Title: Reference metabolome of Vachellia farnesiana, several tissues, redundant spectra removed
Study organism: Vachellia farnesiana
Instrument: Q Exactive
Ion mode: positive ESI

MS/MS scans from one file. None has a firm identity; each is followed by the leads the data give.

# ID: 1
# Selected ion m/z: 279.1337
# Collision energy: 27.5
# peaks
	56.966   6
	57.071   7 <C4H9+>
	67.055   12 <C5H7+>
	70.066   45 <C4H8N+>
	81.071   10 <C6H9+>
	84.081   5 <C5H10N+>
	91.055   28 <C7H7+>
	95.086   8 <C7H11+>
	98.976   10
	109.101   5 <C8H13+>
	116.071   94 <C5H10NO2+>
	116.986   11
	119.049   21 <C8H7O+>
	134.997   9
	136.076   100 <C8H10NO+>
	146.996   6
	147.044   11 <C9H7O2+>
	149.023   52 <C8H5O3+>
	177.007   11
	189.007   5
	207.018   4
	215.140   4
	237.026   6
	255.037   5
	279.134   14 <C14H19N2O4+ (precursor)>
$$$$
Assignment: [M+H]+ of C14H18N2O4; a weak lead is tyrosyl-proline, NC(Cc1ccc(O)cc1)C(=O)N1CCCC1C(=O)O or something close to it.
Candidates for C14H18N2O4 [M+H]+, with the chance of each: tyrosyl-proline, NC(Cc1ccc(O)cc1)C(=O)N1CCCC1C(=O)O (0.67) | none of these (0.33)

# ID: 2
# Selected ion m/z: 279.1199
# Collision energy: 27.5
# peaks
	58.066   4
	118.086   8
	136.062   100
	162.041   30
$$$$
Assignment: Ranked ion formulas (unconfirmed): C11H15N6O3+ (88% of fragment height). If right, neutral C11H14N6O3, [M+H]+. Under C11H15N6O3+: main product ions: 162.041 C6H4N5O+, 136.062 C5H6N5+, 118.086 C5H12NO2+, 58.066 C3H8N+. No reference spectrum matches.

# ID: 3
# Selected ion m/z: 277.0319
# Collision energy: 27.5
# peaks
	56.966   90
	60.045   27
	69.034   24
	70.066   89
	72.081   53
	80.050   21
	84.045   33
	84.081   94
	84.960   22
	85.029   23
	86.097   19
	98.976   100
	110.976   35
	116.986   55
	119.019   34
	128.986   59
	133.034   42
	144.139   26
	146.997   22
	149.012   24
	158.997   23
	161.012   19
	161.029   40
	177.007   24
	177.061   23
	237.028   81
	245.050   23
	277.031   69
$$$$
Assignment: Fragments with one fitting formula: 85.029 C4H5O2+. No confident formula. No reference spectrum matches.
